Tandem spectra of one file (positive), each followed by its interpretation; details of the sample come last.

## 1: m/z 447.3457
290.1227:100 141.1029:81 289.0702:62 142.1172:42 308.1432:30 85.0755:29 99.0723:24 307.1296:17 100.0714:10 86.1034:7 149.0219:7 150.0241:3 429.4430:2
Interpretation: Tentative composition C28H47O4+. A better scan would help confirm this. Some main peaks are unassigned, so the spectrum may be mixed. Retention 21.8 min.

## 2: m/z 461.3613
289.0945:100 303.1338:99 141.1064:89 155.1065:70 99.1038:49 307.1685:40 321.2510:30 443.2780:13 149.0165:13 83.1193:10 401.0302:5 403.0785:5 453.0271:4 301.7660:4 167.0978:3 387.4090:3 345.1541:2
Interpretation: Ion formula C29H49O4+; adduct and structure open. A better scan would help confirm this. Some main peaks are unassigned, so the spectrum may be mixed. Retention 21.9 min.

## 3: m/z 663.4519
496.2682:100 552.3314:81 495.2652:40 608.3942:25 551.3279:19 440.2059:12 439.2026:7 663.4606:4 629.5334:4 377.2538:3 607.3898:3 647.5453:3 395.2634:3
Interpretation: Likely Tris(2,4-di-tert-butylphenyl)phosphate, CC(C)(C)c1ccc(OP(=O)(Oc2ccc(C(C)(C)C)cc2C(C)(C)C)Oc2ccc(C(C)(C)C)cc2C(C)(C)C)c(C(C)(C)C)c1 (C42H63O4P, [M+H]+). Retention 21.9 min.

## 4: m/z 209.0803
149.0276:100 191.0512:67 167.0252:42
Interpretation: Tentative composition C11H13O4+. A better scan would help confirm this. Some main peaks are unassigned, so the spectrum may be mixed. Retention 22.1 min.

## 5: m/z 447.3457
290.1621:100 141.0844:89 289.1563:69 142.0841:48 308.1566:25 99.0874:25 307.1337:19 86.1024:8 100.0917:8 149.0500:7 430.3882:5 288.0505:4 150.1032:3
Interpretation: Tentative composition C28H47O4+. A better scan would help confirm this. Some main peaks are unassigned, so the spectrum may be mixed. Retention 22.1 min.

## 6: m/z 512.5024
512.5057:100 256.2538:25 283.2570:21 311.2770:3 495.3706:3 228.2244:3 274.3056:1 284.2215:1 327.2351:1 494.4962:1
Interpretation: Ion formula C32H66NO3+; adduct and structure open. A better scan would help confirm this. Retention 22.2 min.

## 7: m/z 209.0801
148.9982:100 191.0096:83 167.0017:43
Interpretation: Tentative composition C11H13O4+. A better scan would help confirm this. Some main peaks are unassigned, so the spectrum may be mixed. Retention 22.3 min.

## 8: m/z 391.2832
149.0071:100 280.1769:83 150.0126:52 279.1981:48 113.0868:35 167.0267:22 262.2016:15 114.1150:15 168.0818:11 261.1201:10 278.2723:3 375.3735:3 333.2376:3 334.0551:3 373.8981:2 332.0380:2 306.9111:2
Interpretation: Tentative composition C24H39O4+. A better scan would help confirm this. Some main peaks are unassigned, so the spectrum may be mixed. Retention 22.4 min.

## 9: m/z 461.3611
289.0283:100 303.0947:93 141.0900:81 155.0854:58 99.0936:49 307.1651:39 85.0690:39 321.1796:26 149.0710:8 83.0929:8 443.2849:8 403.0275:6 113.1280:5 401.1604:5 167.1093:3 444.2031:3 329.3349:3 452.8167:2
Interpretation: Tentative composition C29H49O4+. A better scan would help confirm this. Some main peaks are unassigned, so the spectrum may be mixed. Retention 22.4 min.

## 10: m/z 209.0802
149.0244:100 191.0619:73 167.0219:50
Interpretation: Tentative composition C11H13O4+. Some main peaks are unassigned, so the spectrum may be mixed. Retention 22.7 min.

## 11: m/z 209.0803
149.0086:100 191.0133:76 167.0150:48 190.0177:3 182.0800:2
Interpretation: Tentative composition C11H13O4+. A better scan would help confirm this. Some main peaks are unassigned, so the spectrum may be mixed. Retention 22.9 min.

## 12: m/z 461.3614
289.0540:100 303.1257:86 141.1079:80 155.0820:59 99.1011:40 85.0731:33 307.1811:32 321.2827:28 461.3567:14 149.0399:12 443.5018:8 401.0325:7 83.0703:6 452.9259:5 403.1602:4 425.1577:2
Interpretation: Tentative composition C29H49O4+. A better scan would help confirm this. Some main peaks are unassigned, so the spectrum may be mixed. Retention 22.9 min.

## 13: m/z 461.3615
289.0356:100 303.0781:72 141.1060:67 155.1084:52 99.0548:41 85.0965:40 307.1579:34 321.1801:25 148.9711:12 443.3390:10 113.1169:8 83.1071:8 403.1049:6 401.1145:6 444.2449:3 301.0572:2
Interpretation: Tentative composition C29H49O4+. A better scan would help confirm this. Some main peaks are unassigned, so the spectrum may be mixed. Retention 23.1 min.

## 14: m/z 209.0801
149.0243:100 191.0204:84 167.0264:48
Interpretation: Ion C11H13O4+, likely [M+H]+ of C11H12O4; structure open. Some main peaks are unassigned, so the spectrum may be mixed. Retention 23.2 min.

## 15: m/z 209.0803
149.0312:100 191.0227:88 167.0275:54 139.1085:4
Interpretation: Tentative composition C11H13O4+. A better scan would help confirm this. Some main peaks are unassigned, so the spectrum may be mixed. Retention 23.4 min.

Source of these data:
Acquired on: LTQ Velos ETD
Study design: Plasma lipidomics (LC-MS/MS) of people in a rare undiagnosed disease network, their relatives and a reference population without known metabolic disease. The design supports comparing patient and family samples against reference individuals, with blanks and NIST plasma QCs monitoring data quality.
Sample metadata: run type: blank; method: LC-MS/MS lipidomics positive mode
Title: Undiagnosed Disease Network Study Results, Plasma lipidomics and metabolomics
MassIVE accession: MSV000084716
